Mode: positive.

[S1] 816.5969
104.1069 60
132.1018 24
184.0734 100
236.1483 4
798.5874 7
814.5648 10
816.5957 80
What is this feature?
By mass alone: 132.1018 C6H14NO2+, 104.1069 C5H14NO+. Formula: undetermined. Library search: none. tR 1197 s.

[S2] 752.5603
81.0695 30 C6H9+
95.0851 32 C7H11+
119.0850 21 C9H11+
280.2619 21 C18H34NO+
294.3152 18 C20H40N+
361.2730 100 C23H37O3+
392.2914 57 C20H43NO4P+
572.5019 31 C37H66NO3+
611.5360 20 C41H71O3+
752.5560 90 C43H79NO7P+ precursor
Which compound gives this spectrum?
Best ion formula, uncertain: C43H79NO7P+. Likely class: Glycerophospholipids. tR 1210 s.

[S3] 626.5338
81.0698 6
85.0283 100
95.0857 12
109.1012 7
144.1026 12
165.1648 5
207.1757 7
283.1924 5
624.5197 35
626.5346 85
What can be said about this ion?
Formula candidates: C37H72NO6+ (76% of fragment height). Under C37H72NO6+: assigned ions: 109.1012 C8H13+, 95.0857 C7H11+, 85.0283 C4H5O2+, 81.0698 C6H9+. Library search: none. tR 1251 s.

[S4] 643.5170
79.0537 10 C6H7+
95.0850 15 C7H11+
97.1007 11 C7H13+
119.0854 10 C9H11+
262.2529 81 C18H32N+
280.2632 29 C18H34NO+
500.4828 28 C34H62NO+
518.4918 100 C34H64NO2+
625.5037 20 C36H70N2O4P+ (H2O lost)
643.5156 25 C36H72N2O5P+ precursor
Identity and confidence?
C36H72N2O5P+; most likely C36H71N2O5P as [M+H]+. No structure assigned. tR 1088 s.
Candidates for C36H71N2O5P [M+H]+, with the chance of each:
  CCCCCCCCCC=CCCC=CC(O)C(COP(=O)(O)CCN)NC(=O)CCCCCCCCCCCCCCC, p=0.57
  something else, p=0.43

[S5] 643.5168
81.0694 10 C6H9+
95.0851 15 C7H11+
97.1006 9 C7H13+
109.1004 7 C8H13+
262.2522 69 C18H32N+
280.2632 33 C18H34NO+
500.4824 29 C34H62NO+
518.4911 100 C34H64NO2+
625.5054 20 C36H70N2O4P+ (H2O lost)
643.5138 23 C36H72N2O5P+ precursor
Best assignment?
C36H72N2O5P+; most likely C36H71N2O5P as [M+H]+. No structure assigned. tR 1167 s.
Candidates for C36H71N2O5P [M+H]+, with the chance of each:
  CCCCCCCCCC=CCCC=CC(O)C(COP(=O)(O)CCN)NC(=O)CCCCCCCCCCCCCCC, p=0.57
  something else, p=0.43

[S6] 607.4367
93.0701 39 C7H9+
105.0698 40 C8H9+
107.0855 29 C8H11+
119.0857 46 C9H11+
133.1014 48 C10H13+
161.1328 40 C12H17+
173.1336 34
257.1897 39 C18H25O+
333.2423 100 C21H33O3+
547.2703 97
What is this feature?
Best ion formula, uncertain: C39H59O5+. tR 1099 s.

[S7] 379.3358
81.0697 13 C6H9+
95.0854 14 C7H11+
109.1012 5 C8H13+
142.0782 3
145.1004 2
157.1008 65 C12H13+
159.1165 24 C12H15+
183.1165 5 C14H15+
211.1483 5 C16H19+
379.3354 100 C28H43+ precursor
Best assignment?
Best ion formula, uncertain: C28H43+. tR 1101 s.
Candidates, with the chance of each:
  Cc1c2c(cc3c1CCC1(C)C3CCC1C(C)CCC(C)C(C)C)CC(O)CC2 as [M+H-H2O]+, p=0.07
  Cc1c2c(cc3c1CCC1(C)C3CCC1C(C)CCC(C)C(C)C)CCC=C2 as [M+H]+, p=0.06
  something else, p=0.87

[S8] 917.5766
104.1062 4 C5H14NO+
503.2422 6
521.2526 5
552.2712 11
565.2430 11 C33H33N4O5+
579.2591 25 C34H35N4O5+
607.2539 14 C35H35N4O6+
639.2793 21 C36H39N4O7+
885.5483 6 C55H73N4O6+ (CH4O lost)
917.5737 100 C56H77N4O7+ precursor
What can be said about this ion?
Best ion formula, uncertain: C56H77N4O7+. tR 1235 s.
Candidates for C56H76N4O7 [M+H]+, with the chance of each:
  C=Cc1c(C)c2cc3nc(c4c5nc(cc6[nH]c(cc1[nH]2)c(C)c6CC)C(C)=C5C(=O)OC4(OC)C(=O)OC)C(CCC(=O)OCC=C(C)CCCC(C)CCCC(C)CCCC(C)C)C3C, p=0.50
  something else, p=0.50

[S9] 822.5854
104.1065 93 C5H14NO+
132.1017 28 C6H14NO2+
178.1069 4 C7H16NO4+
184.0729 22
494.3464 2
820.5699 5
822.5851 100 C50H80NO8+ precursor
What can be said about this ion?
Best ion formula, uncertain: C50H80NO8+. tR 1235 s.

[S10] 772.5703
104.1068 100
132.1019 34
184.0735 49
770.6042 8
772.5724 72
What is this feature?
By mass alone: 132.1019 C6H14NO2+, 104.1068 C5H14NO+. Formula: undetermined. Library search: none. tR 1256 s.

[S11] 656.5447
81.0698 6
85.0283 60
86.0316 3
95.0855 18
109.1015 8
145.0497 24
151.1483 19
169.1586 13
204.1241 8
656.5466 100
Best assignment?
By mass alone: 169.1586 C11H21O+, 151.1483 C11H19+, 109.1015 C8H13+, 95.0855 C7H11+, 85.0283 C4H5O2+, 81.0698 C6H9+. Formula: undetermined. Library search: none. tR 1240 s.

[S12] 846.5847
104.1064 100 C5H14NO+
132.1012 33 C6H14NO2+
184.0732 5
846.5834 100 C52H80NO8+ precursor
Which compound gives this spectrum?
Best ion formula, uncertain: C52H80NO8+. tR 1235 s.

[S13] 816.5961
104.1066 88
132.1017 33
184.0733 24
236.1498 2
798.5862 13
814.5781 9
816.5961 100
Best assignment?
Precursor loses H2O to 798.5862. By mass alone: 132.1017 C6H14NO2+, 104.1066 C5H14NO+. Formula: undetermined. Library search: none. tR 1227 s.

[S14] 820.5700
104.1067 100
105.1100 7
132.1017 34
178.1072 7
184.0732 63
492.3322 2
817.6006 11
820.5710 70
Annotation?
By mass alone: 132.1017 C6H14NO2+, 104.1067 C5H14NO+. Formula: undetermined. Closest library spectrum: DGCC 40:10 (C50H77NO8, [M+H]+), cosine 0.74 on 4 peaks; too weak to name it. tR 1207 s.

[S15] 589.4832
81.0696 20 C6H9+
95.0853 28 C7H11+
97.1007 9 C7H13+
109.1010 17 C8H13+
121.1015 14 C9H13+
135.1173 16 C10H15+
149.1326 8 C11H17+
309.2418 21 C19H33O3+
337.2733 21 C21H37O3+
589.4805 100 C37H65O5+ precursor
Annotation?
Best ion formula, uncertain: C37H65O5+. tR 1213 s.

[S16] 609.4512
81.0699 15 C6H9+
95.0852 19 C7H11+
121.1010 17 C9H13+
133.1011 14 C10H13+
161.1321 24 C12H17+
175.1475 16 C13H19+
241.1951 12 C18H25+
259.2055 20 C18H27O+
333.2424 43 C21H33O3+
609.4496 100 C39H61O5+ precursor
Which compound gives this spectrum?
Best ion formula, uncertain: C39H61O5+. tR 1035 s.

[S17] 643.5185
81.0696 12 C6H9+
95.0850 14 C7H11+
119.0853 10 C9H11+
126.0312 7 C2H9NO3P+
262.2528 84 C18H32N+
280.2632 31 C18H34NO+
500.4814 26 C34H62NO+
518.4918 100 C34H64NO2+
625.5049 21 C36H70N2O4P+ (H2O lost)
643.5157 22 C36H72N2O5P+ precursor
What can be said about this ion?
C36H72N2O5P+; most likely C36H71N2O5P as [M+H]+. No structure assigned. tR 1031 s.
Candidates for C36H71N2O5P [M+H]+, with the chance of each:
  CCCCCCCCCC=CCCC=CC(O)C(COP(=O)(O)CCN)NC(=O)CCCCCCCCCCCCCCC, p=0.57
  something else, p=0.43

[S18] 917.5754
184.0734 3
503.2442 7
521.2542 5
552.2726 8 C35H38NO5+
565.2439 11 C33H33N4O5+
579.2603 25 C34H35N4O5+
607.2538 14 C35H35N4O6+
639.2794 24 C36H39N4O7+
885.5497 8 C55H73N4O6+ (CH4O lost)
917.5754 100 C56H77N4O7+ precursor
Best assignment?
Best ion formula, uncertain: C56H77N4O7+. tR 1204 s.
Candidates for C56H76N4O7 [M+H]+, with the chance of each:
  C=Cc1c(C)c2cc3nc(c4c5nc(cc6[nH]c(cc1[nH]2)c(C)c6CC)C(C)=C5C(=O)OC4(OC)C(=O)OC)C(CCC(=O)OCC=C(C)CCCC(C)CCCC(C)CCCC(C)C)C3C, p=0.50
  something else, p=0.50

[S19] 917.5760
503.2467 5
552.2722 11 C35H38NO5+
579.2612 19 C34H35N4O5+
607.2556 13 C35H35N4O6+
639.2806 19 C36H39N4O7+
885.5529 7 C55H73N4O6+ (CH4O lost)
917.5796 100 C56H77N4O7+ precursor
Annotation?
Tentatively C=Cc1c(C)c2cc3nc(c4c5nc(cc6[nH]c(cc1[nH]2)c(C)c6CC)C(C)=C5C(=O)OC4(OC)C(=O)OC)C(CCC(=O)OCC=C(C)CCCC(C)CCCC(C)CCCC(C)C)C3C or a related isomer (C56H76N4O7, [M+H]+). This scan alone may not settle the call. tR 1270 s.
Candidates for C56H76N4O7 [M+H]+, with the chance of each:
  C=Cc1c(C)c2cc3nc(c4c5nc(cc6[nH]c(cc1[nH]2)c(C)c6CC)C(C)=C5C(=O)OC4(OC)C(=O)OC)C(CCC(=O)OCC=C(C)CCCC(C)CCCC(C)CCCC(C)C)C3C, p=0.60
  something else, p=0.40

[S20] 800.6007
73.0280 1
86.0962 3 C5H12N+
104.1069 44 C5H14NO+
105.1101 3
132.1018 20 C6H14NO2+
133.1051 1
178.1076 4 C7H16NO4+
472.3636 2 C26H50NO6+
544.3644 2
800.6056 100 C48H82NO8+ precursor
Best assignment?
Best ion formula, uncertain: C48H82NO8+. tR 1279 s.

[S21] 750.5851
86.0964 4 C5H12N+
104.1069 100 C5H14NO+
105.1103 7
132.1019 35 C6H14NO2+
178.1077 7 C7H16NO4+
361.2757 3
748.5717 36
750.5862 53 C44H80NO8+ precursor
What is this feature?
C44H80NO8+; most likely C44H79NO8 as [M+H]+. No structure assigned. Likely class: Glycerolipids. tR 1275 s.

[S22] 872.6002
86.0962 4 C5H12N+
104.1071 73 C5H14NO+
105.1104 5
132.1021 29 C6H14NO2+
133.1054 2
178.1078 5
533.2562 3
544.3646 6
593.2767 6
872.6054 100 C54H82NO8+ precursor
What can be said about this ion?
Best ion formula, uncertain: C54H82NO8+. tR 1240 s.

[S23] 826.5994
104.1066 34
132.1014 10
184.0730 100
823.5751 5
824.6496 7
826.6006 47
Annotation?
By mass alone: 132.1014 C6H14NO2+, 104.1066 C5H14NO+. Formula: undetermined. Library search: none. tR 1211 s.

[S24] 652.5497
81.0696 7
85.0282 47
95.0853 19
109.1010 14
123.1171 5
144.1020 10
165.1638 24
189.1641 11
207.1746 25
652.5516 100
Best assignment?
Formula candidates: C39H74NO6+ (97% of fragment height). Under C39H74NO6+: peaks explained: 207.1746 C14H23O+, 189.1641 C14H21+, 165.1638 C12H21+, 123.1171 C9H15+, 109.1010 C8H13+, 95.0853 C7H11+, 85.0282 C4H5O2+, 81.0696 C6H9+. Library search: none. tR 1270 s.

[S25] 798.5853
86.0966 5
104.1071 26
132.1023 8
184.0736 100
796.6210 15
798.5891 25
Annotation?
By mass alone: 104.1071 C5H14NO+, 86.0966 C5H12N+. Formula: undetermined. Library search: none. tR 1250 s.

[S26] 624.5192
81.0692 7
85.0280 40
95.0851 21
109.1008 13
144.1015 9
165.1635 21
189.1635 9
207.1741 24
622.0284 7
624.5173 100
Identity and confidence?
Formula candidates: C37H70NO6+ (93% of fragment height). Under C37H70NO6+: fragment formulas: 207.1741 C14H23O+, 189.1635 C14H21+, 165.1635 C12H21+, 109.1008 C8H13+, 95.0851 C7H11+, 85.0280 C4H5O2+, 81.0692 C6H9+. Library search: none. tR 1232 s.

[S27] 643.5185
83.0849 8 C6H11+
93.0696 6 C7H9+
97.1007 10 C7H13+
119.0851 8 C9H11+
262.2529 72 C18H32N+
280.2627 31 C18H34NO+
500.4825 29 C34H62NO+
518.4924 100 C34H64NO2+
625.5050 18 C36H70N2O4P+ (H2O lost)
643.5154 23 C36H72N2O5P+ precursor
Which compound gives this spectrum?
C36H72N2O5P+; most likely C36H71N2O5P as [M+H]+. No structure assigned. tR 1133 s.
Candidates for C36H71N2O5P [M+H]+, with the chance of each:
  CCCCCCCCCC=CCCC=CC(O)C(COP(=O)(O)CCN)NC(=O)CCCCCCCCCCCCCCC, p=0.57
  something else, p=0.43

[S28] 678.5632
81.0695 11 C6H9+
85.0283 57 C4H5O2+
95.0854 19 C7H11+
109.1017 15 C8H13+
144.1021 13 C7H14NO2+
165.1639 17 C12H21+
207.1744 17 C14H23O+
236.1489 12 C10H22NO5+
676.5491 23
678.5651 100 C41H76NO6+ precursor
Annotation?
Best ion formula, uncertain: C41H76NO6+. This scan alone may not settle the call. tR 1260 s.

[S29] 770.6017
104.1069 100 C5H14NO+
132.1020 32 C6H14NO2+
184.0735 70
768.5896 4
770.6049 11 C44H85NO7P+ precursor
Identity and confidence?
Best ion formula, uncertain: C44H85NO7P+. Likely class: Glycerophospholipids. tR 1261 s.

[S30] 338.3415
69.0696 7 C5H9+
81.0695 7 C6H9+
83.0853 15 C6H11+
95.0852 8 C7H11+
97.1010 13 C7H13+
100.0756 6 C5H10NO+
114.0912 6 C6H12NO+
303.3040 7 C22H39+ (H2O + NH3 lost)
321.3145 19 C22H41O+ (NH3 lost)
338.3409 100 C22H44NO+ precursor
Best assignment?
C22H44NO+; most likely C22H43NO as [M+H]+. No structure assigned. tR 1138 s.

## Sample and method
Source: Orbicella faveolata
MS platform: impact II
Preparation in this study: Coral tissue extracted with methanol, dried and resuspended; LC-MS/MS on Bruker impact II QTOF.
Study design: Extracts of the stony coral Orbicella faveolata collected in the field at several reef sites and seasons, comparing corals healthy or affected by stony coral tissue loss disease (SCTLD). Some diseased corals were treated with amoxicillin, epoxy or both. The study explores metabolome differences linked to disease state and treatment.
Time: Fall
Treatment: amoxicillin
Setting: Sand
Material: coral tissue extract
Health: SCTLD present
Data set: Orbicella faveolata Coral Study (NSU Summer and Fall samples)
